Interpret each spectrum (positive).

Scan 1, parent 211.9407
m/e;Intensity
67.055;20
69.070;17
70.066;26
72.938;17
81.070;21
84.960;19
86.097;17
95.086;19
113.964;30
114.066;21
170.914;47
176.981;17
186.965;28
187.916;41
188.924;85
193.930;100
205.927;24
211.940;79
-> Mass differences fit H2O to 193.930, H3PO4 to 113.964. tR 403 s.

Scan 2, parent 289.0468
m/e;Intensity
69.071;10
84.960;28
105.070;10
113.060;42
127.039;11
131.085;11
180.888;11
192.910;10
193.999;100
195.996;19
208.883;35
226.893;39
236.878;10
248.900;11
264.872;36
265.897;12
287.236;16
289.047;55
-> Tentative composition C13H14KO5+. tR 434 s.

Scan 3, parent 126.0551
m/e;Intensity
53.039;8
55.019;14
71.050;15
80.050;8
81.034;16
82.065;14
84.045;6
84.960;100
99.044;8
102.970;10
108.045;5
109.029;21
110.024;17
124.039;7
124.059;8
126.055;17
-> Tentative composition C6H8NO2+. tR 450 s.

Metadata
Organism or sample type: Mus musculus
Instrument: Q Exactive Plus
Health: healthy
Strain: C3H/HeJ
Material: oesophagus
Method: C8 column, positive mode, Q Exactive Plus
Time: 17 days after infection
Treatment: uninfected, no treatment
Data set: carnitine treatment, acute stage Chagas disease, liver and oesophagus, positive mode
